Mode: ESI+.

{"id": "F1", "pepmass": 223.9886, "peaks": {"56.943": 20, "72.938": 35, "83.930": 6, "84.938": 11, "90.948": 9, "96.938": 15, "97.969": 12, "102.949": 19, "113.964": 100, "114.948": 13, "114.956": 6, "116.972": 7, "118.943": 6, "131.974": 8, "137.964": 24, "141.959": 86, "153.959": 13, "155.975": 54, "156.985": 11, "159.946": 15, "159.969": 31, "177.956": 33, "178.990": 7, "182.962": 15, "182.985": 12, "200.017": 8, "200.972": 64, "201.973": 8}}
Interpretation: Likely inorganic or metal-containing ion. It comes off at 6.2 min.

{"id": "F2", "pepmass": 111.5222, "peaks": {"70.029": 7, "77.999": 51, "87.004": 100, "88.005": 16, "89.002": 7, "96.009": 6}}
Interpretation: No formula scored well. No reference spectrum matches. It comes off at 6.2 min.

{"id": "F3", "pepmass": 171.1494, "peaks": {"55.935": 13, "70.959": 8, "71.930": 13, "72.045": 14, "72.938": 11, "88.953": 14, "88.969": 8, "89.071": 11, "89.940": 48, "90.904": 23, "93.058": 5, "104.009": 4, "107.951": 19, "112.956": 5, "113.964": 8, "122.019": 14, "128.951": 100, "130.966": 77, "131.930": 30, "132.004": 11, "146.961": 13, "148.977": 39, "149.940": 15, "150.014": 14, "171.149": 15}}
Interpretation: Tentative composition C9H19N2O+. The call may need more than this one scan. Some main peaks are unassigned, so the spectrum may be mixed. It comes off at 6.2 min.

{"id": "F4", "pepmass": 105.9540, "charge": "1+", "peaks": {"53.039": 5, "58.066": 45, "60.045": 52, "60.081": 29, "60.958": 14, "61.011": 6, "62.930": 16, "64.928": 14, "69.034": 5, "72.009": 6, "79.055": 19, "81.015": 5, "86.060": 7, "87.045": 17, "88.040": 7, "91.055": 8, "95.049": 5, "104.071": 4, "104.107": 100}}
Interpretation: Likely inorganic or metal-containing ion. This scan alone may not settle the call. It comes off at 6.2 min.

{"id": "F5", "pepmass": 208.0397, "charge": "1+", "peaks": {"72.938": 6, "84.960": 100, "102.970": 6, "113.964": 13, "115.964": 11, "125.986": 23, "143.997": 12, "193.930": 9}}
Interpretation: Likely inorganic or metal-containing ion. It comes off at 6.3 min.

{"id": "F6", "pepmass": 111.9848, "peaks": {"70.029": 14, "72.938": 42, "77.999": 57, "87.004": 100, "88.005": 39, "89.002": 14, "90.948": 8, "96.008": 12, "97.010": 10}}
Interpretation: No formula scored well. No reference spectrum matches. It comes off at 6.3 min.

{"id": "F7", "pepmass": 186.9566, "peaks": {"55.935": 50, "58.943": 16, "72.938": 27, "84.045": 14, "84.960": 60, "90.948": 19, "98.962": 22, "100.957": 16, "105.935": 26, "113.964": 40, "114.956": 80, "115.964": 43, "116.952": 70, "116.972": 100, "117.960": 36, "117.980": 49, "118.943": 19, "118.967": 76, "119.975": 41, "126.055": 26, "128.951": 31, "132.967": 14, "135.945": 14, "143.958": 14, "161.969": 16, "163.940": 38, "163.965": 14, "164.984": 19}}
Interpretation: Likely inorganic or metal-containing ion. It comes off at 6.3 min.

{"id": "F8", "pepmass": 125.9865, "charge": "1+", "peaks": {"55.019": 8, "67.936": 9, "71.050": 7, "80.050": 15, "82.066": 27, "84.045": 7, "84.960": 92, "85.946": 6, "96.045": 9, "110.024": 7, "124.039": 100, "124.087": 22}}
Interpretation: No formula scored well. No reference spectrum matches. It comes off at 6.3 min.

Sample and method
Organism: Mus musculus
Acquired on: Q Exactive Plus
Sample: material: large intestine tissue; time: 10 days of treatment; treatment: vehicle; intestine segment position: A; health: acute Chagas disease (T. cruzi infected)
Study: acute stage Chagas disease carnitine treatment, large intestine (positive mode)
